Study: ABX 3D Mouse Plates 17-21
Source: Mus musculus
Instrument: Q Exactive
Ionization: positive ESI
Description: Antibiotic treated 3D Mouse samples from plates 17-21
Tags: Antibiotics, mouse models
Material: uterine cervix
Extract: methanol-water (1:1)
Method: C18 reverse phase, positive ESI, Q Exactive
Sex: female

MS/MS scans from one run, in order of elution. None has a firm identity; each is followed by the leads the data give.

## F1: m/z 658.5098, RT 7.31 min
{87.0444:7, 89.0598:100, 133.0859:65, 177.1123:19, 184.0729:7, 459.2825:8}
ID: C33H72NO11+; most likely C33H68O11 as [M+NH4]+. No structure assigned. Class: Organooxygen compounds.
Peak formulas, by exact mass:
- 87.0444 C4H7O2+
- 89.0598 C4H9O2+
- 133.0859 C6H13O3+
- 177.1123 C8H17O4+
Chance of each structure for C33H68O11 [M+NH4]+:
- C13-Alcohol-10-ethoxylate, CCCCCCCCCCCCCOCCOCCOCCOCCOCCOCCOCCOCCOCCOCCO: 0.23
- CCCCCCCCCCCC(C)OCCOCCOCCOCCOCCOCCOCCOCCOCCOCCO: 0.20
- CC(C)CCCCCCCCCCOCCOCCOCCOCCOCCOCCOCCOCCOCCOCCO: 0.05
- none of these: 0.52

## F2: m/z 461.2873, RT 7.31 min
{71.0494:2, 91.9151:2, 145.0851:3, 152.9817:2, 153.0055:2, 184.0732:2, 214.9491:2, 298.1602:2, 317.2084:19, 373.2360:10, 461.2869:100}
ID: Best ion formula, uncertain: C25H42NaO6+.
Peak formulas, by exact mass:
- 71.0494 C4H7O+
- 145.0851 C7H13O3+
- 184.0732 C9H12O4+•
- 317.2084 C18H30NaO3+ loss of C7H12O3
- 461.2869 precursor

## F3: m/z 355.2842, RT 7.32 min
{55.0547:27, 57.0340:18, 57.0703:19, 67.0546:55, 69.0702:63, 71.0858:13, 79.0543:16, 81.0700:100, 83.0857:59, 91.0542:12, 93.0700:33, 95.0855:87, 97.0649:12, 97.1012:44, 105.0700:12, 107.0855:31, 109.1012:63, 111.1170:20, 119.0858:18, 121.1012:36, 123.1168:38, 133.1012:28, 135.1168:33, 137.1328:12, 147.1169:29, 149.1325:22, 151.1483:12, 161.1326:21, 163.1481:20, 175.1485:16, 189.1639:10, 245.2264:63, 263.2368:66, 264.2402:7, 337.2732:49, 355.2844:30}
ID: C21H39O4+; most likely C21H38O4 as [M+H]+. No structure assigned.
Peak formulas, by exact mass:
- 55.0547 C4H7+
- 57.0340 C3H5O+
- 57.0703 C4H9+
- 67.0546 C5H7+
- 69.0702 C5H9+
- 71.0858 C5H11+
- 79.0543 C6H7+
- 81.0700 C6H9+
- 83.0857 C6H11+
- 91.0542 C7H7+
- 93.0700 C7H9+
- 95.0855 C7H11+
- 97.0649 C6H9O+
- 97.1012 C7H13+
- 105.0700 C8H9+
- 107.0855 C8H11+
- 109.1012 C8H13+
- 111.1170 C8H15+
- 119.0858 C9H11+
- 121.1012 C9H13+
- 123.1168 C9H15+
- 133.1012 C10H13+
- 135.1168 C10H15+
- 137.1328 C10H17+
- 147.1169 C11H15+
- 149.1325 C11H17+
- 151.1483 C11H19+
- 161.1326 C12H17+ loss of C9H22O4
- 163.1481 C12H19+ loss of C9H20O4
- 175.1485 C13H19+ loss of C8H20O4
- 189.1639 C14H21+ loss of C7H18O4
- 245.2264 C18H29+ loss of C3H10O4
- 263.2368 C18H31O+ loss of C3H8O3
- 337.2732 C21H37O3+ loss of H2O
- 355.2844 precursor

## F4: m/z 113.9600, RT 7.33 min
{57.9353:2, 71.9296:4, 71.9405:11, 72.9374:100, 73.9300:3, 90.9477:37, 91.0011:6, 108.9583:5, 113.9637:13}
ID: Likely inorganic or metal-containing ion.

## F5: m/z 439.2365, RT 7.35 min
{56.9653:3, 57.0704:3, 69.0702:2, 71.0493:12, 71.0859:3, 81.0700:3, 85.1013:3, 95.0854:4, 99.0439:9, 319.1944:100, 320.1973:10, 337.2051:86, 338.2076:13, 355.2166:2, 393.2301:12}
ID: Mass differences fit CH2O2 to 393.2301. By mass alone: 99.0439 C5H7O2+, 71.0493 C4H7O+. Ranked ion formulas (unconfirmed): C20H39O8S+ 0.18; C21H35N4O4S+ 0.08.

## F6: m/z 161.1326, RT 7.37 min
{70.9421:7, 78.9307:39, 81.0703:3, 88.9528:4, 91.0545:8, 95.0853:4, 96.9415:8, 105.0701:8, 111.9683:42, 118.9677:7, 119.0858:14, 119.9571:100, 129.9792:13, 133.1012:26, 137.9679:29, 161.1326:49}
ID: Ion formula C12H17+; adduct and structure open. A better scan would help confirm this. Much of the strong signal is not assigned to this ion.

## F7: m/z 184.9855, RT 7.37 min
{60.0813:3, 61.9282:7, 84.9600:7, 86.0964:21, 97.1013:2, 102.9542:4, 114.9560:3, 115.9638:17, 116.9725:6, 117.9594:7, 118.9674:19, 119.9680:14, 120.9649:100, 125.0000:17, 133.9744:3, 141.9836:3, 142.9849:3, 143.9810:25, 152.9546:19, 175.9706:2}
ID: Likely inorganic or metal-containing ion.

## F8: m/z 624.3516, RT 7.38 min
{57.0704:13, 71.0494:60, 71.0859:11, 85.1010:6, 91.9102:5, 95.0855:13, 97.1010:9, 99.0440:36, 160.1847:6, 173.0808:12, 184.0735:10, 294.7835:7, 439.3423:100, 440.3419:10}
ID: A weak lead: PS 23:1;O, C29H54NO11P, [M+H]+.
Peak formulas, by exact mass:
- 57.0704 C4H9+
- 71.0494 C4H7O+
- 71.0859 C5H11+
- 85.1010 C6H13+
- 95.0855 C7H11+
- 97.1010 C7H13+
- 99.0440 C5H7O2+
- 173.0808 C8H13O4+
- 184.0735 C5H15NO4P+
- 439.3423 C26H47O5+ loss of C3H8NO6P

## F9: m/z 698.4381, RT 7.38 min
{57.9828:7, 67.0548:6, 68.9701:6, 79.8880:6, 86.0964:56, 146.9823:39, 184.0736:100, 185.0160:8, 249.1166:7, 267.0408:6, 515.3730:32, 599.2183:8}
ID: Best ion formula, uncertain: C35H66NNaO9P+.
Peak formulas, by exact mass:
- 67.0548 C5H7+
- 86.0964 C5H12N+
- 146.9823 C2H5NaO4P+

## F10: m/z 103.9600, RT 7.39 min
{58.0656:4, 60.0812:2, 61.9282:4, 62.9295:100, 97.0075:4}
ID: Likely inorganic or metal-containing ion.

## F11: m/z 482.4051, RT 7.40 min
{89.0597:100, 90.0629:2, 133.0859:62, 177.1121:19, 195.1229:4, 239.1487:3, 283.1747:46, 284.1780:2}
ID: C25H56NO7+; most likely C25H52O7 as [M+NH4]+. No structure assigned. Class: Organooxygen compounds.
Peak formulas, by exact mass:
- 195.1229 C8H19O5+
- 283.1747 C12H27O7+ loss of C13H29N
Chance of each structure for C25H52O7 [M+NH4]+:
- CCCCCCCCCCCCCOCCOCCOCCOCCOCCOCCO: 0.27
- CCCCCCCCCCCC(C)OCCOCCOCCOCCOCCOCCO (in silico): 0.08
- none of these: 0.65

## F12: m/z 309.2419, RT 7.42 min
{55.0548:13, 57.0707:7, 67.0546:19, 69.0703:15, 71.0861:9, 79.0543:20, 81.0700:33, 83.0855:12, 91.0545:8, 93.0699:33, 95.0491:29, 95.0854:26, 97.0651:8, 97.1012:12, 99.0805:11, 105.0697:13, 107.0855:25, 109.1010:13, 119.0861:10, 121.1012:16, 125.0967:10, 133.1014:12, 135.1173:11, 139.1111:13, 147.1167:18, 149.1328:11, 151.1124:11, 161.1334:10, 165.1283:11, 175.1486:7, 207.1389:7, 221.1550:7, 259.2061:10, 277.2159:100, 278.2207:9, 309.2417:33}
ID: Likely the lipid FA 18:3;O methyl ester (C19H32O3, [M+H]+).
Peak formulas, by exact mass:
- 55.0548 C4H7+
- 57.0707 C4H9+
- 67.0546 C5H7+
- 69.0703 C5H9+
- 71.0861 C5H11+
- 79.0543 C6H7+
- 81.0700 C6H9+
- 83.0855 C6H11+
- 91.0545 C7H7+
- 93.0699 C7H9+
- 95.0491 C6H7O+
- 95.0854 C7H11+
- 97.0651 C6H9O+
- 97.1012 C7H13+
- 99.0805 C6H11O+
- 105.0697 C8H9+
- 107.0855 C8H11+
- 109.1010 C8H13+
- 119.0861 C9H11+ loss of C10H22O3
- 121.1012 C9H13+ loss of C10H20O3
- 125.0967 C8H13O+ loss of C11H20O2
- 133.1014 C10H13+ loss of C9H20O3
- 135.1173 C10H15+ loss of C9H18O3
- 139.1111 C9H15O+ loss of C10H18O2
- 147.1167 C11H15+ loss of C8H18O3
- 149.1328 C11H17+ loss of C8H16O3
- 151.1124 C10H15O+ loss of C9H18O2
- 161.1334 C12H17+ loss of C7H16O3
- 165.1283 C11H17O+ loss of C8H16O2
- 175.1486 C13H19+ loss of C6H14O3
- 207.1389 C13H19O2+ loss of C6H14O
- 259.2061 C18H27O+ loss of CH6O2
- 277.2159 C18H29O2+ loss of CH4O
- 309.2417 precursor

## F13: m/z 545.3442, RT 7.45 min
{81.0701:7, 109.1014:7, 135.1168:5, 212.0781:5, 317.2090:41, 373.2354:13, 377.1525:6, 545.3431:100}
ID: Best ion formula, uncertain: C30H50NaO7+.
Peak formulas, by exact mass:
- 81.0701 C6H9+
- 109.1014 C8H13+
- 135.1168 C10H15+
- 317.2090 C18H30NaO3+
- 373.2354 C21H34NaO4+ loss of C9H16O3
- 545.3431 precursor

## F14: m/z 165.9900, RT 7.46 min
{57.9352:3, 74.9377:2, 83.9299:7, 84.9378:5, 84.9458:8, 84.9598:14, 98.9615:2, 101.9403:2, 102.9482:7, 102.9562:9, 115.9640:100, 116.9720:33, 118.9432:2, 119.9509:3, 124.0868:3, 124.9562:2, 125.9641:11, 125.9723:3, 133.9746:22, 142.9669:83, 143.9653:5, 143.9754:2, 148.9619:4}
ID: Likely inorganic or metal-containing ion.

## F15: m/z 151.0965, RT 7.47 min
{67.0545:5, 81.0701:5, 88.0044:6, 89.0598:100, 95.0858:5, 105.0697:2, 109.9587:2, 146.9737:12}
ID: Likely Triethylene glycol, OCCOCCOCCO (C6H14O4, [M+H]+). Class: Organooxygen compounds.
Peak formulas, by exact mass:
- 67.0545 C5H7+ loss of CH8O4
- 89.0598 C4H9O2+ loss of C2H6O2
Chance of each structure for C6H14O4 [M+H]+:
- Triethylene glycol, OCCOCCOCCO: 0.81
- none of these: 0.19

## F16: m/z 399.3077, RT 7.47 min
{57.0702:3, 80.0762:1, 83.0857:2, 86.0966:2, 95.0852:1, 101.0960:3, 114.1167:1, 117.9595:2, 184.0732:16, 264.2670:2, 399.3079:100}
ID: By mass alone: 101.0960 C6H13O+, 95.0852 C7H11+, 86.0966 C5H12N+, 83.0857 C6H11+, 57.0702 C4H9+.
